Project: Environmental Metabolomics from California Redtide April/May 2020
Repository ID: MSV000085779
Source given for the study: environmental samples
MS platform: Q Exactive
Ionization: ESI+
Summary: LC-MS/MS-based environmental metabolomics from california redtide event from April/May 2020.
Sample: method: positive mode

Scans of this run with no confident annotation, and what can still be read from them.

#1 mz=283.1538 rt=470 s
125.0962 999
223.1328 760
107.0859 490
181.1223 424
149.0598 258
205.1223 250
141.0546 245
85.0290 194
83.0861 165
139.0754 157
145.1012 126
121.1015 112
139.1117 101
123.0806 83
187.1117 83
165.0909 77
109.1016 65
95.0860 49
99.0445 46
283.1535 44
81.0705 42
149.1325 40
C15H23O5+; most likely C15H22O5 as [M+H]+. No structure assigned.
Peak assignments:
81.0705 C6H9+
83.0861 C6H11+
85.0290 C4H5O2+ (C11H18O3 lost)
95.0860 C7H11+ (C8H12O5 lost)
99.0445 C5H7O2+ (C10H16O3 lost)
107.0859 C8H11+ (C7H12O5 lost)
109.1016 C8H13+ (C7H10O5 lost)
125.0962 C8H13O+ (C7H10O4 lost)
139.0754 C8H11O2+ (C7H12O3 lost)
139.1117 C9H15O+ (C6H8O4 lost)
141.0546 C7H9O3+ (C8H14O2 lost)
145.1012 C11H13+ (C4H10O5 lost)
149.0598 C9H9O2+ (C6H14O3 lost)
149.1325 C11H17+ (C4H6O5 lost)
165.0909 C10H13O2+ (C5H10O3 lost)
181.1223 C11H17O2+ (C4H6O3 lost)
187.1117 C13H15O+ (C2H8O4 lost)
205.1223 C13H17O2+ (C2H6O3 lost)
223.1328 C13H19O3+ (C2H4O2 lost)
283.1535 C15H23O5+ (precursor)

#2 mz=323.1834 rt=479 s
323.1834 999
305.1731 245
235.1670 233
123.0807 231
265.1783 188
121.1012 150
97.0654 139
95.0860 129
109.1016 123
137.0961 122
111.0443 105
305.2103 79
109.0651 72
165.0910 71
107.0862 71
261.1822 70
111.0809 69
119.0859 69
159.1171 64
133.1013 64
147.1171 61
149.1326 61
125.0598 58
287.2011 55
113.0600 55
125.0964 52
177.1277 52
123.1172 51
Tentative composition C16H28NaO5+.
Peak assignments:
95.0860 C7H11+
97.0654 C6H9O+
107.0862 C8H11+
109.0651 C7H9O+
109.1016 C8H13+
111.0443 C6H7O2+
111.0809 C7H11O+
113.0600 C6H9O2+
119.0859 C9H11+
123.1172 C9H15+
125.0598 C7H9O2+ (C9H19NaO3 lost)
125.0964 C8H13O+ (C8H15NaO4 lost)
133.1013 C10H13+ (C6H15NaO5 lost)
147.1171 C11H15+ (C5H13NaO5 lost)
149.1326 C11H17+ (C5H11NaO5 lost)
159.1171 C12H15+ (C4H13NaO5 lost)
165.0910 C10H13O2+ (C6H15NaO3 lost)
177.1277 C12H17O+ (C4H11NaO4 lost)
235.1670 C13H24NaO2+ (C3H4O3 lost)
261.1822 C15H26NaO2+ (CH2O3 lost)
265.1783 C14H26NaO3+ (C2H2O2 lost)
305.1731 C16H26NaO4+ (H2O lost)
323.1834 C16H28NaO5+ (precursor)

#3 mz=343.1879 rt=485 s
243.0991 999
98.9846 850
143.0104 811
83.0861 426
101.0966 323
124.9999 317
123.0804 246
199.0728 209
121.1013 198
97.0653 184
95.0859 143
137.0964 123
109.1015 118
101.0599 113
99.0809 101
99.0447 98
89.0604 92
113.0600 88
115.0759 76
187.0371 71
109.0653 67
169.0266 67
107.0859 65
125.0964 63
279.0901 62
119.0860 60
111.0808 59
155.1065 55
Tentatively bis(2-butoxyethyl) 2-hydroxyethyl phosphate, CCCCOCCOP(=O)(OCCO)OCCOCCCC or a related isomer (C14H31O7P, [M+H]+). Class: Organic phosphoric acids and derivatives.
Structure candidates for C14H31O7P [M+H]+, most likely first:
bis(2-butoxyethyl) 2-hydroxyethyl phosphate, CCCCOCCOP(=O)(OCCO)OCCOCCCC, p=36%
CCCCOCCOCCOP(=O)(O)OCCOCCCC (in silico), p=5%
none of these, p=59%
Peak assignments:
83.0861 C6H11+
89.0604 C4H9O2+
95.0859 C7H11+
97.0653 C6H9O+
98.9846 H4O4P+
99.0447 C5H7O2+
99.0809 C6H11O+
101.0599 C5H9O2+
101.0966 C6H13O+
107.0859 C8H11+
109.0653 C7H9O+
109.1015 C8H13+
111.0808 C7H11O+
113.0600 C6H9O2+
115.0759 C6H11O2+
119.0860 C9H11+
124.9999 C2H6O4P+
125.0964 C8H13O+
143.0104 C2H8O5P+
155.1065 C9H15O2+ (C5H17O5P lost)
169.0266 C4H10O5P+ (C10H22O2 lost)
187.0371 C4H12O6P+ (C10H20O lost)
199.0728 C6H16O5P+ (C8H16O2 lost)
243.0991 C8H20O6P+ (C6H12O lost)

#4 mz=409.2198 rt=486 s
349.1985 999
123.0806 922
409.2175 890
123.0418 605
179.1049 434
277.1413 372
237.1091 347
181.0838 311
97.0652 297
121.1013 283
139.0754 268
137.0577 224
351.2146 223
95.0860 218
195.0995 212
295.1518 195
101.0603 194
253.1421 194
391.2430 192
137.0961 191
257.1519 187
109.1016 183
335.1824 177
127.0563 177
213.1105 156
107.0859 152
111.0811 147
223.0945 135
C20H34NaO7+; most likely C20H34O7 as [M+Na]+. No structure assigned.
Peak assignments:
95.0860 C7H11+
97.0652 C6H9O+
101.0603 C5H9O2+
107.0859 C8H11+
109.1016 C8H13+
111.0811 C7H11O+
123.0418 C5H8NaO2+
137.0577 C6H10NaO2+
139.0754 C8H11O2+
179.1049 C9H16NaO2+
181.0838 C8H14NaO3+
195.0995 C9H16NaO3+
213.1105 C9H18NaO4+ (C11H16O3 lost)
223.0945 C10H16NaO4+ (C10H18O3 lost)
253.1421 C12H22NaO4+ (C8H12O3 lost)
257.1519 C15H22NaO2+ (C5H12O5 lost)
277.1413 C14H22NaO4+ (C6H12O3 lost)
295.1518 C14H24NaO5+ (C6H10O2 lost)
349.1985 C18H30NaO5+ (C2H4O2 lost)
351.2146 C18H32NaO5+ (C2H2O2 lost)
409.2175 C20H34NaO7+ (precursor)

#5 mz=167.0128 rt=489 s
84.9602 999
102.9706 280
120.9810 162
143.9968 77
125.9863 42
Reads as inorganic or metal-containing ion.

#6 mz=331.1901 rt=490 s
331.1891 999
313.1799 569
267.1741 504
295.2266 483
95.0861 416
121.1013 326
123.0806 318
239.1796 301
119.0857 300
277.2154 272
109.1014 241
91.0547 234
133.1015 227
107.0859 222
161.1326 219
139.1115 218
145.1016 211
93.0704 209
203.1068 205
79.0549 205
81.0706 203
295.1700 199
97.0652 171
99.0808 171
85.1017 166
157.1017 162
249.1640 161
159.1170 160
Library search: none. No confident formula. Losses from the precursor: H2O to 313.1799, 2 H2O to 295.1700, CH2O2 + H2O to 267.1741. By mass alone: 161.1326 C12H17+, 159.1170 C12H15+, 157.1017 C12H13+, 145.1016 C11H13+, 133.1015 C10H13+, 119.0857 C9H11+, 109.1014 C8H13+, 107.0859 C8H11+, 99.0808 C6H11O+, 97.0652 C6H9O+, 95.0861 C7H11+, 93.0704 C7H9+, 91.0547 C7H7+, 85.1017 C6H13+.

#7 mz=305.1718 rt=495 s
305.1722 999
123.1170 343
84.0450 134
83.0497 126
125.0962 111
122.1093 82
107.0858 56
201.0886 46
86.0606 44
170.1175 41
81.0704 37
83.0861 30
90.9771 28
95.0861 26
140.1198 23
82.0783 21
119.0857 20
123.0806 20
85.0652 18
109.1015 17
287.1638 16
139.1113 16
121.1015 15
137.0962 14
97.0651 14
Tentative composition C16H26NaO4+. This ion alone may not settle the call.
Peak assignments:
81.0704 C6H9+
83.0497 C5H7O+
83.0861 C6H11+
85.0652 C5H9O+
95.0861 C7H11+
97.0651 C6H9O+
107.0858 C8H11+ (C8H15NaO4 lost)
109.1015 C8H13+ (C8H13NaO4 lost)
119.0857 C9H11+ (C7H15NaO4 lost)
123.1170 C9H15+ (C7H11NaO4 lost)
125.0962 C8H13O+ (C8H13NaO3 lost)
139.1113 C9H15O+ (C7H11NaO3 lost)
201.0886 C11H14NaO2+ (C5H12O2 lost)
305.1722 C16H26NaO4+ (precursor)

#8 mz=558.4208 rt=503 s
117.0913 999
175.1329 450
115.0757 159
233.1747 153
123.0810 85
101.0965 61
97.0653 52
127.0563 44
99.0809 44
[M+NH4]+ of C27H56O10; best candidate, uncertain: PPG (9), CC(O)COC(C)COC(C)COC(C)COC(C)COC(C)COC(C)COC(C)COC(C)CO. Class: Organooxygen compounds.
Structure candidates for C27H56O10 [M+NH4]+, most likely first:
PPG (9), CC(O)COC(C)COC(C)COC(C)COC(C)COC(C)COC(C)COC(C)COC(C)CO, p=65%
none of these, p=35%
Peak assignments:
97.0653 C6H9O+
99.0809 C6H11O+
101.0965 C6H13O+
115.0757 C6H11O2+
117.0913 C6H13O2+
175.1329 C9H19O3+
233.1747 C12H25O4+

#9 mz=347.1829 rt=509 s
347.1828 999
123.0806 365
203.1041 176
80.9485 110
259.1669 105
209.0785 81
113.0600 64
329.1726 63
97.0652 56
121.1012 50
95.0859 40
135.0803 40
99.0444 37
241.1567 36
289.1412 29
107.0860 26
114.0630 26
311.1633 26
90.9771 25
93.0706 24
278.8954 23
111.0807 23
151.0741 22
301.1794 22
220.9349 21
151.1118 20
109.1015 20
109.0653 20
C18H28NaO5+; most likely C18H28O5 as [M+Na]+. No structure assigned.
Peak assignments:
93.0706 C7H9+
95.0859 C7H11+
97.0652 C6H9O+
99.0444 C5H7O2+
107.0860 C8H11+
109.0653 C7H9O+
109.1015 C8H13+
111.0807 C7H11O+
113.0600 C6H9O2+
135.0803 C9H11O+
151.0741 C7H12NaO2+ (C11H16O3 lost)
151.1118 C10H15O+ (C8H13NaO4 lost)
203.1041 C11H16NaO2+ (C7H12O3 lost)
209.0785 C9H14NaO4+ (C9H14O lost)
241.1567 C15H22NaO+ (C3H6O4 lost)
259.1669 C15H24NaO2+ (C3H4O3 lost)
289.1412 C15H22NaO4+ (C3H6O lost)
329.1726 C18H26NaO4+ (H2O lost)
347.1828 C18H28NaO5+ (precursor)

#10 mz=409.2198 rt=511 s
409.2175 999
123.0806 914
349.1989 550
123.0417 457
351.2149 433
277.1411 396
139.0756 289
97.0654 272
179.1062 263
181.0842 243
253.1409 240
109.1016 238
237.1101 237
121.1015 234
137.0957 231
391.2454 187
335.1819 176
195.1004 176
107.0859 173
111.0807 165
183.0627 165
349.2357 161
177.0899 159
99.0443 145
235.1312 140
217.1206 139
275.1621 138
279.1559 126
C20H34NaO7+; most likely C20H34O7 as [M+Na]+. No structure assigned.
Peak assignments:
97.0654 C6H9O+
99.0443 C5H7O2+
107.0859 C8H11+
109.1016 C8H13+
111.0807 C7H11O+
123.0417 C5H8NaO2+
139.0756 C8H11O2+
177.0899 C9H14NaO2+
179.1062 C11H15O2+
181.0842 C8H14NaO3+
183.0627 C7H12NaO4+
195.1004 C9H16NaO3+
217.1206 C12H18NaO2+ (C8H16O5 lost)
235.1312 C12H20NaO3+ (C8H14O4 lost)
237.1101 C11H18NaO4+ (C9H16O3 lost)
253.1409 C12H22NaO4+ (C8H12O3 lost)
275.1621 C15H24NaO3+ (C5H10O4 lost)
277.1411 C14H22NaO4+ (C6H12O3 lost)
349.1989 C18H30NaO5+ (C2H4O2 lost)
351.2149 C18H32NaO5+ (C2H2O2 lost)
409.2175 C20H34NaO7+ (precursor)

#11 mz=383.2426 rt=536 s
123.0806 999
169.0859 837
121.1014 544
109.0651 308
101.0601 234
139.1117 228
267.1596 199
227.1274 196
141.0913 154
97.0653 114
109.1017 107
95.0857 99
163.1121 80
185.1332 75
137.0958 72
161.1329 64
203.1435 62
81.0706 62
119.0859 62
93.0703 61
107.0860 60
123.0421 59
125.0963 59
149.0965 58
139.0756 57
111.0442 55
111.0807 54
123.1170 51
C21H35O6+; most likely C21H34O6 as [M+H]+. No structure assigned.
Peak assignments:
81.0706 C6H9+
93.0703 C7H9+
95.0857 C7H11+
97.0653 C6H9O+
101.0601 C5H9O2+
107.0860 C8H11+
109.0651 C7H9O+
109.1017 C8H13+
111.0442 C6H7O2+
111.0807 C7H11O+
119.0859 C9H11+
123.1170 C9H15+
125.0963 C8H13O+
139.0756 C8H11O2+
139.1117 C9H15O+
141.0913 C8H13O2+
149.0965 C10H13O+
161.1329 C12H17+
163.1121 C11H15O+
169.0859 C9H13O3+
185.1332 C14H17+ (C7H18O6 lost)
203.1435 C14H19O+ (C7H16O5 lost)
227.1274 C12H19O4+ (C9H16O2 lost)
267.1596 C15H23O4+ (C6H12O2 lost)

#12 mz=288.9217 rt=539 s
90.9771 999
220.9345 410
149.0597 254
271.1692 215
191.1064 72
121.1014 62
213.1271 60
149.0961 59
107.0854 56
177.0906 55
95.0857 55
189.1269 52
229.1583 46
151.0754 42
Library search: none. No confident formula.

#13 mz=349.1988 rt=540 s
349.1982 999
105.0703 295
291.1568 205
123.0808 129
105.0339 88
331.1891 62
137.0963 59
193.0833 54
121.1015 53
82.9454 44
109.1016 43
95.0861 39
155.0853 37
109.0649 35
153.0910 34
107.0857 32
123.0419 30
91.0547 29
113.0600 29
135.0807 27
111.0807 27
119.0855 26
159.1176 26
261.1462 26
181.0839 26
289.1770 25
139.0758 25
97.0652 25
C18H30NaO5+; most likely C18H30O5 as [M+Na]+. No structure assigned. This ion alone may not settle the call.
Peak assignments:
91.0547 C7H7+
95.0861 C7H11+
97.0652 C6H9O+
105.0339 C7H5O+
105.0703 C8H9+
107.0857 C8H11+
109.0649 C7H9O+
109.1016 C8H13+
111.0807 C7H11O+
113.0600 C6H9O2+
119.0855 C9H11+
123.0419 C5H8NaO2+
135.0807 C9H11O+
139.0758 C8H11O2+
153.0910 C9H13O2+ (C9H17NaO3 lost)
155.0853 C12H11+ (C6H19NaO5 lost)
159.1176 C12H15+ (C6H15NaO5 lost)
181.0839 C8H14NaO3+ (C10H16O2 lost)
193.0833 C9H14NaO3+ (C9H16O2 lost)
261.1462 C14H22NaO3+ (C4H8O2 lost)
291.1568 C15H24NaO4+ (C3H6O lost)
331.1891 C18H28NaO4+ (H2O lost)
349.1982 C18H30NaO5+ (precursor)

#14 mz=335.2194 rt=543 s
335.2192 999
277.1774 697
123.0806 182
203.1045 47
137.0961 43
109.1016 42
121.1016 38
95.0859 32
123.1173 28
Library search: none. Candidate ion formulas, none certain: C18H32NaO4+, score 0.40. By mass alone: 109.1016 C8H13+.

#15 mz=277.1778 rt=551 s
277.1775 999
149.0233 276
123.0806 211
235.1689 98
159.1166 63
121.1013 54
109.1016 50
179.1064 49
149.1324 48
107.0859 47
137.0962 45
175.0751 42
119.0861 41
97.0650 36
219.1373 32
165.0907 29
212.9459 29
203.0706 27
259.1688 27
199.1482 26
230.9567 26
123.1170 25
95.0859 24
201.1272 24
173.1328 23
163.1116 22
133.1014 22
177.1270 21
Tentative composition C15H26NaO3+.
Peak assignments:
95.0859 C7H11+ (C8H15NaO3 lost)
97.0650 C6H9O+ (C9H17NaO2 lost)
107.0859 C8H11+ (C7H15NaO3 lost)
109.1016 C8H13+ (C7H13NaO3 lost)
119.0861 C9H11+ (C6H15NaO3 lost)
123.1170 C9H15+ (C6H11NaO3 lost)
133.1014 C10H13+ (C5H13NaO3 lost)
149.1324 C11H17+ (C4H9NaO3 lost)
159.1166 C12H15+ (C3H11NaO3 lost)
163.1116 C11H15O+ (C4H11NaO2 lost)
165.0907 C10H13O2+ (C5H13NaO lost)
173.1328 C13H17+ (C2H9NaO3 lost)
177.1270 C12H17O+ (C3H9NaO2 lost)
179.1064 C11H15O2+ (C4H11NaO lost)
199.1482 C15H19+ (H7NaO3 lost)
235.1689 C15H23O2+ (H3NaO lost)
277.1775 C15H26NaO3+ (precursor)

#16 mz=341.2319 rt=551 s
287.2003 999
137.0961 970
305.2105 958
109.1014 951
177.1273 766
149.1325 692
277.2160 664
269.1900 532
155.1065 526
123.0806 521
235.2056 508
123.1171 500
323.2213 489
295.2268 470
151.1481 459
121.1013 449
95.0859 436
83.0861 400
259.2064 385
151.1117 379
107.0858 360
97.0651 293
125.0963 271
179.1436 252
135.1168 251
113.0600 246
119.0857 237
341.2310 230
C19H33O5+; most likely C19H32O5 as [M+H]+. No structure assigned.
Peak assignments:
83.0861 C6H11+
95.0859 C7H11+
97.0651 C6H9O+
107.0858 C8H11+
109.1014 C8H13+
113.0600 C6H9O2+
119.0857 C9H11+
123.1171 C9H15+
125.0963 C8H13O+
135.1168 C10H15+
149.1325 C11H17+ (C8H16O5 lost)
151.1117 C10H15O+ (C9H18O4 lost)
151.1481 C11H19+ (C8H14O5 lost)
155.1065 C9H15O2+ (C10H18O3 lost)
177.1273 C12H17O+ (C7H16O4 lost)
179.1436 C12H19O+ (C7H14O4 lost)
235.2056 C16H27O+ (C3H6O4 lost)
259.2064 C18H27O+ (CH6O4 lost)
269.1900 C19H25O+ (H8O4 lost)
277.2160 C18H29O2+ (CH2O2 + H2O lost)
287.2003 C19H27O2+ (3 H2O lost)
295.2268 C18H31O3+ (CH2O2 lost)
341.2310 C19H33O5+ (precursor)

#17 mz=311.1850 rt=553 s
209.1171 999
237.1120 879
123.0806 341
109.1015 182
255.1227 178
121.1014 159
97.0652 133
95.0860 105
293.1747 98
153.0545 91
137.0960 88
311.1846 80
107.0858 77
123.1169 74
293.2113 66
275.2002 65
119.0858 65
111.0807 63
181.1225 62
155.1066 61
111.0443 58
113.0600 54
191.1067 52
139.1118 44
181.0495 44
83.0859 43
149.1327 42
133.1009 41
Tentative composition C17H27O5+. A better scan would help confirm this.
Peak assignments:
83.0859 C6H11+
95.0860 C7H11+
97.0652 C6H9O+
107.0858 C8H11+
109.1015 C8H13+
111.0443 C6H7O2+
111.0807 C7H11O+
113.0600 C6H9O2+ (C11H18O3 lost)
119.0858 C9H11+ (C8H16O5 lost)
123.1169 C9H15+ (C8H12O5 lost)
133.1009 C10H13+ (C7H14O5 lost)
139.1118 C9H15O+ (C8H12O4 lost)
149.1327 C11H17+ (C6H10O5 lost)
153.0545 C8H9O3+ (C9H18O2 lost)
155.1066 C9H15O2+ (C8H12O3 lost)
181.0495 C9H9O4+ (C8H18O lost)
181.1225 C11H17O2+ (C6H10O3 lost)
191.1067 C12H15O2+ (C5H12O3 lost)
209.1171 C12H17O3+ (C5H10O2 lost)
237.1120 C13H17O4+ (C4H10O lost)
255.1227 C13H19O5+ (C4H8 lost)
293.1747 C17H25O4+ (H2O lost)
311.1846 C17H27O5+ (precursor)

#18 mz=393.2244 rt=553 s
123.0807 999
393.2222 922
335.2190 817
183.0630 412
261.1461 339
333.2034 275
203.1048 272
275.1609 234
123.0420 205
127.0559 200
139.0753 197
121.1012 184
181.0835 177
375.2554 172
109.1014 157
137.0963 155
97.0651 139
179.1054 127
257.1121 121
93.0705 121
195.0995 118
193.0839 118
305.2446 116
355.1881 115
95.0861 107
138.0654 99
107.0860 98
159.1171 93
C20H34NaO6+; most likely C20H34O6 as [M+Na]+. No structure assigned.
Peak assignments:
93.0705 C7H9+
95.0861 C7H11+
97.0651 C6H9O+
107.0860 C8H11+
109.1014 C8H13+
123.0420 C5H8NaO2+
139.0753 C8H11O2+
159.1171 C12H15+
179.1054 C9H16NaO2+
181.0835 C8H14NaO3+
183.0630 C7H12NaO4+
193.0839 C9H14NaO3+
195.0995 C9H16NaO3+ (C11H18O3 lost)
203.1048 C11H16NaO2+ (C9H18O4 lost)
261.1461 C14H22NaO3+ (C6H12O3 lost)
333.2034 C18H30NaO4+ (C2H4O2 lost)
335.2190 C18H32NaO4+ (C2H2O2 lost)
393.2222 C20H34NaO6+ (precursor)

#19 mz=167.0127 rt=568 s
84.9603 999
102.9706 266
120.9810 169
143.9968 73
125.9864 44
Reads as inorganic or metal-containing ion.
